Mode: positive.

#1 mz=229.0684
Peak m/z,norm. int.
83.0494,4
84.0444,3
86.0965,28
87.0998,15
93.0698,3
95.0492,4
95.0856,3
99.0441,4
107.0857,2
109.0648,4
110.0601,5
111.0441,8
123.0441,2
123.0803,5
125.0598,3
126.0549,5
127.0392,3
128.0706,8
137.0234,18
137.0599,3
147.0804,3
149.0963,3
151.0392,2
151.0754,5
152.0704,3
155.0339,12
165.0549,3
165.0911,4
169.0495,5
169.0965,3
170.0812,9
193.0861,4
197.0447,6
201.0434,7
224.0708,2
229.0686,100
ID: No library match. No confident formula. Fragments with one fitting formula: 155.0339 C7H7O4+, 152.0704 C8H10NO2+, 126.0549 C6H8NO2+, 110.0601 C6H8NO+, 99.0441 C5H7O2+, 84.0444 C4H6NO+, 83.0494 C5H7O+. It comes off at 100 s.

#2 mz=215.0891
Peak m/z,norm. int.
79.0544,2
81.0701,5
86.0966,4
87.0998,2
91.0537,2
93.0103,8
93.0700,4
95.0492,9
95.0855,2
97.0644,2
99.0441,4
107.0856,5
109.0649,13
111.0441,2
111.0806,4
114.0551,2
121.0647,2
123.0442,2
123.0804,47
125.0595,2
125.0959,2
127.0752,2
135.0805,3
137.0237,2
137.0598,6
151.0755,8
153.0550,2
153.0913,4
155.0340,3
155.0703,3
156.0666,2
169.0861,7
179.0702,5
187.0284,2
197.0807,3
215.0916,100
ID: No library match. Formula candidates: C8H16NaO5+, score 0.27. Fragments with one fitting formula: 155.0340 C7H7O4+. It comes off at 90 s.

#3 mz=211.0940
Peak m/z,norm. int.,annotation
81.0700,2,C6H9+ loss of C3H7NaO4
83.0491,1,C5H7O+ loss of C4H9NaO3
87.0440,2,C4H7O2+ loss of C5H9NaO2
88.0473,2,
93.0698,2,C7H9+ loss of C2H7NaO4
95.0490,2,C6H7O+ loss of C3H9NaO3
95.0857,3,C7H11+ loss of C2H5NaO4
99.0441,4,C5H7O2+ loss of C4H9NaO2
105.0700,2,C8H9+ loss of CH7NaO4
107.0856,1,C8H11+ loss of CH5NaO4
109.0649,4,C7H9O+ loss of C2H7NaO3
119.0852,2,C9H11+ loss of H5NaO4
121.0649,1,
123.0438,2,C7H7O2+ loss of C2H9NaO2
123.0805,6,
133.1010,1,
135.0806,3,
137.0603,3,C8H9O2+ loss of CH7NaO2
137.0790,1,
139.0751,3,C8H11O2+ loss of CH5NaO2
147.0806,5,
149.0592,1,
151.0390,1,
151.0755,10,C9H11O2+ loss of H5NaO2
152.0701,4,
153.0546,1,
153.0908,2,C9H13O2+ loss of H3NaO2
165.0545,2,
165.0907,2,
175.1120,2,
179.0699,1,
179.1048,2,
193.0475,2,
193.0848,1,
193.1218,2,
211.0944,100,C9H16NaO4+ (precursor)
ID: Ion formula probably C9H16NaO4+. This scan alone may not settle the call. Estimated probability 0.85. It comes off at 87 s.

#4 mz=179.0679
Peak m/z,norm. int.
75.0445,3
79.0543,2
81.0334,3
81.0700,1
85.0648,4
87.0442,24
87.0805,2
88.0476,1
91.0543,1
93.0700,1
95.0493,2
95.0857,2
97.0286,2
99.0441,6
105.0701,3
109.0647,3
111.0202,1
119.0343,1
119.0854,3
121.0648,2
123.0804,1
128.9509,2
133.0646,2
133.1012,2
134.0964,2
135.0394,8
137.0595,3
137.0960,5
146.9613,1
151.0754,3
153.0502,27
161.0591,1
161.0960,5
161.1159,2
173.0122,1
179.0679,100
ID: Ion formula C8H12NaO3+; adduct and structure open. This ion alone may not settle the call. It comes off at 90 s.

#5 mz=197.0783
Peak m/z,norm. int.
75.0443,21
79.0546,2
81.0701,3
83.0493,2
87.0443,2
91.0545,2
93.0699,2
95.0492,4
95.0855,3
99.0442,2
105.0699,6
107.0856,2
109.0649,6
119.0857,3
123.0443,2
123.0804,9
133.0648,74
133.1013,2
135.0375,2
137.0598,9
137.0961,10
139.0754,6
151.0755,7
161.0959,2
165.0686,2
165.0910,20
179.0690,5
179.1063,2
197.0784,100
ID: Ion formula probably C8H14NaO4+. This ion alone may not settle the call. It comes off at 97 s.

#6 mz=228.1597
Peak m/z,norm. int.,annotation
86.0965,100,C5H12N+ loss of C7H10O3
93.0700,2,
95.0856,2,
109.0648,3,
137.0597,3,
155.0703,5,C8H11O3+ loss of C4H11N
161.0388,4,
163.9401,2,
170.1175,7,C9H16NO2+ loss of C3H6O
179.0491,2,
196.0580,5,
205.0283,3,
210.1482,3,
228.1594,98,C12H22NO3+ (precursor)
ID: Likely formula C12H21NO3 ([M+H]+, ion C12H22NO3+). Estimated probability 0.73. It comes off at 89 s.

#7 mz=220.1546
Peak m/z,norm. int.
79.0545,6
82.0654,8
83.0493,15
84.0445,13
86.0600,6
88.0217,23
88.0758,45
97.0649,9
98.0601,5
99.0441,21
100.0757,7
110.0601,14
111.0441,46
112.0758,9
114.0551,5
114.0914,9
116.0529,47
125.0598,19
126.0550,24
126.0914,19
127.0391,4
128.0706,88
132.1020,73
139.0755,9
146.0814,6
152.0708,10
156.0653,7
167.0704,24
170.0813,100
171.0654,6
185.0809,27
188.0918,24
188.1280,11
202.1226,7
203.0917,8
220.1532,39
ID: Likely formula C10H21NO4 ([M+H]+, ion C10H22NO4+). It comes off at 89 s.

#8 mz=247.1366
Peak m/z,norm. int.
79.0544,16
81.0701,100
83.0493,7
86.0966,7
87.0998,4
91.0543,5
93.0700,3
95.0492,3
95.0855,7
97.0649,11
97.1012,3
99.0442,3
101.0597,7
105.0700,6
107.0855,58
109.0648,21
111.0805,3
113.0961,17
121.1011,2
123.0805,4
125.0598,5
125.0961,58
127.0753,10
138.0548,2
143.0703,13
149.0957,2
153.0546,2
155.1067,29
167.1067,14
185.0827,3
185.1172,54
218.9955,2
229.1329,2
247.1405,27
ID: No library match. Formula candidates: C12H23O3S+, score 0.85. Top candidate: [M+H]+ of C12H22O3S. Under C12H23O3S+: fragment formulas: 185.1172 C10H17O3+, 167.1067 C10H15O2+, 155.1067 C9H15O2+, 143.0703 C7H11O3+, 127.0753 C7H11O2+, 125.0961 C8H13O+, 113.0961 C7H13O+, 109.0648 C7H9O+, 107.0855 C8H11+, 105.0700 C8H9+, 101.0597 C5H9O2+, 97.0649 C6H9O+, 95.0855 C7H11+, 91.0543 C7H7+, 83.0493 C5H7O+, 81.0701 C6H9+, 79.0544 C6H7+. It comes off at 95 s.

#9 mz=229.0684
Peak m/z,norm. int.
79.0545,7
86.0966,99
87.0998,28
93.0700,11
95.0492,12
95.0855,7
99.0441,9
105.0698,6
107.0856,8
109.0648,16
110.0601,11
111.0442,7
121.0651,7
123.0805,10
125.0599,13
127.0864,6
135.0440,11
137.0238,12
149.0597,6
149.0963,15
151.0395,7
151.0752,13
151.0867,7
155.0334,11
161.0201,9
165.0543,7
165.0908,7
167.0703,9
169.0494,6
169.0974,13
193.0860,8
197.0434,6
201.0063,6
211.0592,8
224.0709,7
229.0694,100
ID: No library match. No confident formula. Fragments with one fitting formula: 110.0601 C6H8NO+, 105.0698 C8H9+, 99.0441 C5H7O2+, 79.0545 C6H7+. It comes off at 89 s.

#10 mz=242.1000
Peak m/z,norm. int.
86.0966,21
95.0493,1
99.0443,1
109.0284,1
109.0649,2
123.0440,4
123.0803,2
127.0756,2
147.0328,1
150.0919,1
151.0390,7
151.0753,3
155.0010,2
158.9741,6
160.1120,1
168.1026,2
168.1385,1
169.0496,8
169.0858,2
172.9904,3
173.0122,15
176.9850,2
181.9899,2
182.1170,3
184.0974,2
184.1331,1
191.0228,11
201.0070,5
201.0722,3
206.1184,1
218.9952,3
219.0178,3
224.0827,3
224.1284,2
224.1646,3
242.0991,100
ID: Ion formula C9H17NNaO5+; adduct and structure open. This ion alone may not settle the call. It comes off at 86 s.

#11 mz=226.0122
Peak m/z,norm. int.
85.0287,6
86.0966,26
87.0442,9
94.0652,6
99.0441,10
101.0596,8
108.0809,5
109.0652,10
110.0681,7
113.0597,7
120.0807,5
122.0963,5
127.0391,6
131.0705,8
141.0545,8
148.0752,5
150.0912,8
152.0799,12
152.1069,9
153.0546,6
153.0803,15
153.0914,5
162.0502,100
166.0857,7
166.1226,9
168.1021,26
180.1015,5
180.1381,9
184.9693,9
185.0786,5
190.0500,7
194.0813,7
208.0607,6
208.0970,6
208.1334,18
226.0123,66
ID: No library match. No confident formula. Fragments with one fitting formula: 87.0442 C4H7O2+, 85.0287 C4H5O2+. It comes off at 87 s.

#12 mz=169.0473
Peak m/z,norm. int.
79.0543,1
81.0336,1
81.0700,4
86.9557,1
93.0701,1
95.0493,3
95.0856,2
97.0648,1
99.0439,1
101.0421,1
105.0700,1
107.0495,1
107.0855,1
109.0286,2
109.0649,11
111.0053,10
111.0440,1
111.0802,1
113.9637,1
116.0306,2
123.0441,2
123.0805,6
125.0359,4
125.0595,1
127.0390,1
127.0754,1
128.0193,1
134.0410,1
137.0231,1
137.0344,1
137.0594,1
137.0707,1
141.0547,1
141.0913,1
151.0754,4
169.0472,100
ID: Ion formula probably C6H10NaO4+. It comes off at 90 s.

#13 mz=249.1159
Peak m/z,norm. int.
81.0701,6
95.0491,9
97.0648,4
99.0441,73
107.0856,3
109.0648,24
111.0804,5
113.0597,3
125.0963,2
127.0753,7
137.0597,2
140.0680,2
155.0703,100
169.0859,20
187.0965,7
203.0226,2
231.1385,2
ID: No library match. Formula candidates: C11H21O4S+, score 0.74. Top candidate: [M+H]+ of C11H20O4S. Under C11H21O4S+: assigned ions: 187.0965 C9H15O4+, 169.0859 C9H13O3+, 155.0703 C8H11O3+, 127.0753 C7H11O2+, 111.0804 C7H11O+, 109.0648 C7H9O+, 99.0441 C5H7O2+, 97.0648 C6H9O+, 95.0491 C6H7O+, 81.0701 C6H9+. It comes off at 95 s.

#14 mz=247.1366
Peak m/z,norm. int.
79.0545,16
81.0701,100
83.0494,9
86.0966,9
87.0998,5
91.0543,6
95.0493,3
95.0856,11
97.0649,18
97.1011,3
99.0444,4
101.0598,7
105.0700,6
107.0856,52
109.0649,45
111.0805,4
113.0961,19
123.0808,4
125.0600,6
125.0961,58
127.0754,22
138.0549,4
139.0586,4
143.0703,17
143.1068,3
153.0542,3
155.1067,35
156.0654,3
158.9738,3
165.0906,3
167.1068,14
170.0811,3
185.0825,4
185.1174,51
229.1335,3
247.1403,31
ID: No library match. Formula candidates: C12H23O3S+, score 0.85. Top candidate: [M+H]+ of C12H22O3S. Under C12H23O3S+: fragment formulas: 185.1174 C10H17O3+, 167.1068 C10H15O2+, 155.1067 C9H15O2+, 143.0703 C7H11O3+, 127.0754 C7H11O2+, 125.0961 C8H13O+, 113.0961 C7H13O+, 109.0649 C7H9O+, 107.0856 C8H11+, 105.0700 C8H9+, 101.0598 C5H9O2+, 97.0649 C6H9O+, 95.0856 C7H11+, 91.0543 C7H7+, 83.0494 C5H7O+, 81.0701 C6H9+, 79.0545 C6H7+. It comes off at 89 s.

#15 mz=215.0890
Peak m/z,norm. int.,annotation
79.0544,3,C6H7+ loss of C2H9NaO5
81.0701,6,C6H9+ loss of C2H7NaO5
83.0494,3,
86.0965,3,
87.1001,2,
91.0544,2,
93.0102,12,
93.0699,4,C7H9+ loss of CH7NaO5
95.0492,11,C6H7O+ loss of C2H9NaO4
95.0855,3,C7H11+ loss of CH5NaO5
97.0648,3,C6H9O+ loss of C2H7NaO4
99.0441,5,C5H7O2+ loss of C3H9NaO3
101.0421,2,
107.0856,7,C8H11+ loss of H5NaO5
109.0648,19,C7H9O+ loss of CH7NaO4
111.0442,3,C6H7O2+ loss of C2H9NaO3
111.0804,5,C7H11O+ loss of CH5NaO4
123.0805,66,
125.0599,3,
125.0960,3,
127.0390,2,
127.0753,3,C7H11O2+ loss of CH5NaO3
133.0643,2,
135.0800,2,
137.0233,2,
137.0596,8,C8H9O2+ loss of H7NaO3
139.0394,2,
141.0910,2,
151.0754,13,
153.0910,5,
155.0339,2,
155.0705,5,C8H11O3+ loss of H5NaO2
169.0861,9,
179.0702,8,
197.0809,7,
215.0882,100,C8H16NaO5+ (precursor)
ID: Ion formula probably C8H16NaO5+. This spectrum alone may not be enough to confirm it. Estimated probability 0.73. It comes off at 96 s.

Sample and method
Source given for the study: environmental samples
MS platform: Q Exactive
Preparation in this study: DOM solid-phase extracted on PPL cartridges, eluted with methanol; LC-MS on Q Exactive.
Sample: extract: PPL solid-phase extraction, methanol; setting: water depth 150 m; material: seawater dissolved organic matter (PPL extract)
Study: DOM - Patagonia Fjord
